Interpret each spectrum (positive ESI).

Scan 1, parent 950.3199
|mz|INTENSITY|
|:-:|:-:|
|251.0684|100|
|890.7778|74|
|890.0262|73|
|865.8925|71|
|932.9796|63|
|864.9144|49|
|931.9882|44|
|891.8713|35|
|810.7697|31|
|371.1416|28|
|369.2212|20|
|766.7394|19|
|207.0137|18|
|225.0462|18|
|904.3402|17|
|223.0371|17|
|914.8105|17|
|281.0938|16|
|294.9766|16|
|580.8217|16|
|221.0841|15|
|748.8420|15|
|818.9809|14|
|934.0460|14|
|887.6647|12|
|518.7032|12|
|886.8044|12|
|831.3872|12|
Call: Reads as siloxane background ion. A better scan would help confirm this. RT = 66.4 min

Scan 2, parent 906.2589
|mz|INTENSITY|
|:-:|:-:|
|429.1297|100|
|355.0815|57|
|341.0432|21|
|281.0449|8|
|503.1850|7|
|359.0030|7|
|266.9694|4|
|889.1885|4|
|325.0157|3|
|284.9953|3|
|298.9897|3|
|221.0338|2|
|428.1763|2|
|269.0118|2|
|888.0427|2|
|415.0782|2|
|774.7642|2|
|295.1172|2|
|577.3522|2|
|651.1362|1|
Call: Reads as siloxane background ion. A better scan would help confirm this. RT = 66.4 min

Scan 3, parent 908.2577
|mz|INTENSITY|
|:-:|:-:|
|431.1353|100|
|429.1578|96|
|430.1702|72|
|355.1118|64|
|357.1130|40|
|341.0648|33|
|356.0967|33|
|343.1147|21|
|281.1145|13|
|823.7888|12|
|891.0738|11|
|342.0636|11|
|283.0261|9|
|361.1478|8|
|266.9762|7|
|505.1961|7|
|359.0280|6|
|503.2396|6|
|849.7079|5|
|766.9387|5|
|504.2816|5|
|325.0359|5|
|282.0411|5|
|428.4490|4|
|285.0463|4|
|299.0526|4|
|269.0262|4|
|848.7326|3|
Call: Reads as siloxane background ion. A better scan would help confirm this. RT = 66.4 min

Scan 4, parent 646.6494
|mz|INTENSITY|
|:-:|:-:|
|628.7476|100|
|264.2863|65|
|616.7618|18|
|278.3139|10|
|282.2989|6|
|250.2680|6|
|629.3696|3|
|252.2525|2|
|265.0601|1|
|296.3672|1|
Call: Ion formula C43H84NO2+; adduct and structure open. A better scan would help confirm this. Much of the strong signal is not assigned to this ion. RT = 66.5 min

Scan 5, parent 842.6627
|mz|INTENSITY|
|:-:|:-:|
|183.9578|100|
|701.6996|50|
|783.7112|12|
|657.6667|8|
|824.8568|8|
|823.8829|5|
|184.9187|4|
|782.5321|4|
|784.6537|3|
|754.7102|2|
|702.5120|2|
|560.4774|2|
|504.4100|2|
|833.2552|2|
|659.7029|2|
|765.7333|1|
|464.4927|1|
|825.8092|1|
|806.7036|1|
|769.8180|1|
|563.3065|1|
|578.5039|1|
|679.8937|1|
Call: Tentative composition C48H93NO8P+. Much of the strong signal is not assigned to this ion. RT = 66.9 min

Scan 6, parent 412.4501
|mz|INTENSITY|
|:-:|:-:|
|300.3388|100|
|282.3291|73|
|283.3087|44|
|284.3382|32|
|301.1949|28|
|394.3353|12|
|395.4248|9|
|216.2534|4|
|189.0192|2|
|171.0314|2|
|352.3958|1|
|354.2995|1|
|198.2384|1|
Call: Ion formula C27H58NO+; adduct and structure open. A better scan would help confirm this. RT = 67.0 min

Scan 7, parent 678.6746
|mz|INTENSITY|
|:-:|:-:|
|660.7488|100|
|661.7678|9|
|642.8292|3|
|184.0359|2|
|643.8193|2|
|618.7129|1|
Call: Tentative composition C44H88NO3+. A better scan would help confirm this. Much of the strong signal is not assigned to this ion. RT = 67.2 min

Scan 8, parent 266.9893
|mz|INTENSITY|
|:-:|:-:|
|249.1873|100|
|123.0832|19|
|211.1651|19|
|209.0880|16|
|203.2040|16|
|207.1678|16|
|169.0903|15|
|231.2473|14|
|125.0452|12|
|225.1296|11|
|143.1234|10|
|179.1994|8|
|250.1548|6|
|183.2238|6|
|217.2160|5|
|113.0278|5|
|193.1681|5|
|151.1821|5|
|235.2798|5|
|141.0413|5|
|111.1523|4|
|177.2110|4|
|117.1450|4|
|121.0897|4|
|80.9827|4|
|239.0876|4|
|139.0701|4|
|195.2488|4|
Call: Reads as inorganic or metal-containing ion. A better scan would help confirm this. RT = 67.4 min

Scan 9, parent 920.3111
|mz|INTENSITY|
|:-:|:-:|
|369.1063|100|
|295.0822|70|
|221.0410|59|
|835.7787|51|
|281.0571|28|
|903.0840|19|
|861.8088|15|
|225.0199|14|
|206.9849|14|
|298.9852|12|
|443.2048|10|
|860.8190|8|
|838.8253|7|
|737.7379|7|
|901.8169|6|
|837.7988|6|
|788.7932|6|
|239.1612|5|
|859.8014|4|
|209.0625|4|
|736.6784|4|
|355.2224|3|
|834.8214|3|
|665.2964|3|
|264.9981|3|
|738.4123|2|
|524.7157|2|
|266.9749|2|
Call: Reads as siloxane background ion. A better scan would help confirm this. RT = 67.5 min

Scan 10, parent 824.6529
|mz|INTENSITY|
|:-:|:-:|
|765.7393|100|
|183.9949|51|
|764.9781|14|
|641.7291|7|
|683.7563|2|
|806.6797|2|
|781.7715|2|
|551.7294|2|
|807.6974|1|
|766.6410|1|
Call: Tentative composition C48H91NO7P+. A better scan would help confirm this. Much of the strong signal is not assigned to this ion. RT = 67.8 min

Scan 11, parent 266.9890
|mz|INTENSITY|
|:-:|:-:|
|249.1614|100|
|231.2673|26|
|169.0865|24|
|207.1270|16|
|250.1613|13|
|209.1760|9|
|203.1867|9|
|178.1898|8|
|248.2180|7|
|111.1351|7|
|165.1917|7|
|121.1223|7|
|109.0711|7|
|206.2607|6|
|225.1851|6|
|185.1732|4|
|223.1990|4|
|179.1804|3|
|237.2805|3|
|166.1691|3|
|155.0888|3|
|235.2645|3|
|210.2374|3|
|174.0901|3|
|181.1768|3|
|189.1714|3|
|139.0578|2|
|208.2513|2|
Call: Reads as inorganic or metal-containing ion. A better scan would help confirm this. RT = 68.5 min

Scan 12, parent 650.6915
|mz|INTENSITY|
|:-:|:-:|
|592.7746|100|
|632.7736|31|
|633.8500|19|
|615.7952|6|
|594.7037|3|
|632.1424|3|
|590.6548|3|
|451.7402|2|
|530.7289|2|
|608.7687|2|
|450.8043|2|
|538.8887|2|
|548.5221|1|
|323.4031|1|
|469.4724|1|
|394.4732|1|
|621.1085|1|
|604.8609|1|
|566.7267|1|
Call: Reads as inorganic or metal-containing ion. RT = 68.5 min

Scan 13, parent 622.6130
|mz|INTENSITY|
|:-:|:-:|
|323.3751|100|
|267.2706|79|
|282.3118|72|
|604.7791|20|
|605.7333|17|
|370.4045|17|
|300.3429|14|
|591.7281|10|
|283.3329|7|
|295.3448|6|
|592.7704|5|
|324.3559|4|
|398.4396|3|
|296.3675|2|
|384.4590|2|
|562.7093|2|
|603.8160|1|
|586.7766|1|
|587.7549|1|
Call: Tentative composition C40H80NO3+. A better scan would help confirm this. RT = 69.1 min

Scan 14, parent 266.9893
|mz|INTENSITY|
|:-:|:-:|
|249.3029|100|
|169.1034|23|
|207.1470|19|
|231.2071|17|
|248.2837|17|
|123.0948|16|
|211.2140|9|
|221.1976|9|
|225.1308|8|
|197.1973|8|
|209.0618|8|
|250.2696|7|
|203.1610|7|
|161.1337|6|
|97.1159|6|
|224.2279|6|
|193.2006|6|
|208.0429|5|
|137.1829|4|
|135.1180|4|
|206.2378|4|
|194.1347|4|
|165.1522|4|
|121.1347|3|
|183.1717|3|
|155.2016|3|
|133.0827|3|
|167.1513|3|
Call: Reads as inorganic or metal-containing ion. A better scan would help confirm this. RT = 69.8 min

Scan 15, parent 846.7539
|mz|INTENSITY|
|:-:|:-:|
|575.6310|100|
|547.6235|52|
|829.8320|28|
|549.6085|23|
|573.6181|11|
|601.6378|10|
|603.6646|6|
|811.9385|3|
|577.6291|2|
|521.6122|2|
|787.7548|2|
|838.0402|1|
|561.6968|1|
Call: Tentative composition C53H100NO6+. RT = 69.9 min

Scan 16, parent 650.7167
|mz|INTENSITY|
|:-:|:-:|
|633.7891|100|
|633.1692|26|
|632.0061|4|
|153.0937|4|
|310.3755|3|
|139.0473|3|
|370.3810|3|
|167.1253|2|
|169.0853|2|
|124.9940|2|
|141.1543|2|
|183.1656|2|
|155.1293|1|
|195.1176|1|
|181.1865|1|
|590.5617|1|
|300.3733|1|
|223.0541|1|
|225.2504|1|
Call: Reads as inorganic or metal-containing ion. A better scan would help confirm this. RT = 70.3 min

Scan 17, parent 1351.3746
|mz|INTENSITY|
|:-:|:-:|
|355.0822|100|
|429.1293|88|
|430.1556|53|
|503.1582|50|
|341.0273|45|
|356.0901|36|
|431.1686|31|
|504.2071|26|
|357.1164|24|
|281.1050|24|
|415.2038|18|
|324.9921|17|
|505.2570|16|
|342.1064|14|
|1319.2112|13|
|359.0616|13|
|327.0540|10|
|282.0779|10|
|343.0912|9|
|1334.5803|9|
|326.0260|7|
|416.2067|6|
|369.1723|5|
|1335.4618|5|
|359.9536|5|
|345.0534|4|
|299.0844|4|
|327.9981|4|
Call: Reads as siloxane background ion. A better scan would help confirm this. RT = 70.5 min

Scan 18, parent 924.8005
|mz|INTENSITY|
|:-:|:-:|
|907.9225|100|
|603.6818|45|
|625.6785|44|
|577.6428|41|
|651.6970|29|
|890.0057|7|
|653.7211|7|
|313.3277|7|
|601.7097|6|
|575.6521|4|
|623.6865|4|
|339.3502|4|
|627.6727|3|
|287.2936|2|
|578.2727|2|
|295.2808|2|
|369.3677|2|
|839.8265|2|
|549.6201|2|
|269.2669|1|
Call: Tentative composition C59H106NO6+. Much of the strong signal is not assigned to this ion. RT = 70.6 min

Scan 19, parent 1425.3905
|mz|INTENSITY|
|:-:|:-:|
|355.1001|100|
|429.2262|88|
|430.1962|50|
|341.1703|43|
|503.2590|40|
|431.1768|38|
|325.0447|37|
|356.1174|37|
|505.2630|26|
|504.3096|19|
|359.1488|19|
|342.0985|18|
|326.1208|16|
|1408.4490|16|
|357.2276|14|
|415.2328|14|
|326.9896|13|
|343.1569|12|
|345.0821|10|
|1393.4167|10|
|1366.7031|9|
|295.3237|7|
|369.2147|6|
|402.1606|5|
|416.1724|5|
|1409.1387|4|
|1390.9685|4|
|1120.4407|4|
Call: Reads as siloxane background ion. A better scan would help confirm this. RT = 71.0 min

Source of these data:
Sample origin: Homo sapiens
MS platform: LTQ Orbitrap Velos
Preparation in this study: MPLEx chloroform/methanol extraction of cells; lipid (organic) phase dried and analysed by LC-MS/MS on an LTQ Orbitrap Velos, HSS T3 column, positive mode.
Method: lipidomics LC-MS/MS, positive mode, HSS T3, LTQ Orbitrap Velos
Treatment: mock infection (no virus)
Time: 36 h
Material: primary lung fibroblasts
Title: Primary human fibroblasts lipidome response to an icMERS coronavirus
